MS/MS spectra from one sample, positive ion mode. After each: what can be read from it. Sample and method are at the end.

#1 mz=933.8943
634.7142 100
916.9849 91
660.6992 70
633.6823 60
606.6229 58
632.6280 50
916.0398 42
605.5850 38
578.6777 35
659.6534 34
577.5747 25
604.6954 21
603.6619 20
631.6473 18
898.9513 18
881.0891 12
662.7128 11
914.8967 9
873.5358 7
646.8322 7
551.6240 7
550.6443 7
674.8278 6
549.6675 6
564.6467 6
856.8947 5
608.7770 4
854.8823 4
Ion formula probably C59H117N2O5+. A better scan would help confirm this. It comes off at 73.7 min.

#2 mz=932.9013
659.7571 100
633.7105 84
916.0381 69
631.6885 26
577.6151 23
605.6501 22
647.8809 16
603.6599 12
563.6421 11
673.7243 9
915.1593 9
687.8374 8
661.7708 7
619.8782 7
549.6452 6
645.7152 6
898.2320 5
Ion formula probably C60H118NO5+. A better scan would help confirm this. It comes off at 73.7 min.

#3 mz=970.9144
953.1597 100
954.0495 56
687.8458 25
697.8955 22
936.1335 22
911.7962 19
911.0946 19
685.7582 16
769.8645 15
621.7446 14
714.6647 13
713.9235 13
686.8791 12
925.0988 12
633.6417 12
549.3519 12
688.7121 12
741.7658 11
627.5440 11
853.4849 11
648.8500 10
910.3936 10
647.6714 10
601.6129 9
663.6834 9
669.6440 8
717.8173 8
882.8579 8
Ion formula probably C63H120NO5+. It comes off at 73.9 min.

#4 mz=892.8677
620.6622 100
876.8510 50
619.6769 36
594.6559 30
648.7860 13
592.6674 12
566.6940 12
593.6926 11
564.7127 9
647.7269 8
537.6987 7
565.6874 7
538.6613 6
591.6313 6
Ion formula probably C57H114NO5+. It comes off at 73.5 min.

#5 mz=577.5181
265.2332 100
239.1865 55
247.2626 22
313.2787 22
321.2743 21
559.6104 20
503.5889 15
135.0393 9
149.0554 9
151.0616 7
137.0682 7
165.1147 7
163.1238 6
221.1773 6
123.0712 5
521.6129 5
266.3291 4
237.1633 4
Composition C37H69O4+; not identified further. A better scan would help confirm this. Much of the strong signal is not assigned to this ion. It comes off at 73.6 min.

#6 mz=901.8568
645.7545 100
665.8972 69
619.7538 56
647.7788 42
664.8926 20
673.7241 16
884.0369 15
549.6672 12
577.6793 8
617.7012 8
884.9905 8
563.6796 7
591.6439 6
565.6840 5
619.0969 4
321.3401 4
Composition C59H113O5+; not identified further. A better scan would help confirm this. It comes off at 73.7 min.

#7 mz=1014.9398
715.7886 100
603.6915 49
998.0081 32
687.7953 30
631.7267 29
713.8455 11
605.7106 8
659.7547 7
Ion formula probably C65H124NO6+. A better scan would help confirm this. It comes off at 73.6 min.

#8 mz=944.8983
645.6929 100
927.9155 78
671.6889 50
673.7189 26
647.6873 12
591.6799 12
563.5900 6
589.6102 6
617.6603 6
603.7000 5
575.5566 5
Ion formula probably C61H118NO5+. A better scan would help confirm this. It comes off at 73.5 min.

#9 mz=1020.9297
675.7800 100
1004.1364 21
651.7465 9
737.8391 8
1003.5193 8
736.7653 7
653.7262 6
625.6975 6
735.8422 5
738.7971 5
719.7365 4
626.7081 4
Ion formula probably C67H122NO5+. A better scan would help confirm this. It comes off at 73.8 min.

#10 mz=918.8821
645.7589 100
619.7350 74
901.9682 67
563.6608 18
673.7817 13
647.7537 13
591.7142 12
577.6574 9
Ion formula probably C59H116NO5+. A better scan would help confirm this. It comes off at 73.5 min.

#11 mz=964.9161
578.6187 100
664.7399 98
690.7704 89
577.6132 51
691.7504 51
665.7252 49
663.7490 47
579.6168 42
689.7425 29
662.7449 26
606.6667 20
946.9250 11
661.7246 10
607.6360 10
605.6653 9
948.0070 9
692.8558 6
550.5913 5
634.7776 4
Ion formula probably C61H120NO6+. The selected precursor is its M+2 isotope peak. It comes off at 73.7 min.

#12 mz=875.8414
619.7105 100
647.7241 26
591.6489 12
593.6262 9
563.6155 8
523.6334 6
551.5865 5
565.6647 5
Ion C57H111O5+, likely [M+H]+ of C57H110O5; structure open. A better scan would help confirm this. It comes off at 73.6 min.
Annotated peaks: 619.7105 C44H91+

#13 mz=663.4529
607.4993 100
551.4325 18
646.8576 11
Composition C42H64O4P+; not identified further. A better scan would help confirm this. It comes off at 73.8 min.

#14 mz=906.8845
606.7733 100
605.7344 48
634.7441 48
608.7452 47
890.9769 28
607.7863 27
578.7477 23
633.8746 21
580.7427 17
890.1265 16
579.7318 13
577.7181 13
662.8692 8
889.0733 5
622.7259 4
Ion formula probably C58H116NO5+. A better scan would help confirm this. It comes off at 73.9 min.

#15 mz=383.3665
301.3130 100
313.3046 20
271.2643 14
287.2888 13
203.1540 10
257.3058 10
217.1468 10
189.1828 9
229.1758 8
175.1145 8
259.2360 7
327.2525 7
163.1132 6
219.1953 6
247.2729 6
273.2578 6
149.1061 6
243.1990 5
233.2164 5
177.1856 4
Composition C28H47+; not identified further. A better scan would help confirm this. Much of the strong signal is not assigned to this ion. It comes off at 73.8 min.

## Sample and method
Species: Homo sapiens
Acquired on: LTQ Orbitrap Velos
Material: Calu-3 2B4 cells
Treatment: MERS-CoV delta4b mutant infection
Method: lipidomics, positive mode
Time: 0 hours
Project: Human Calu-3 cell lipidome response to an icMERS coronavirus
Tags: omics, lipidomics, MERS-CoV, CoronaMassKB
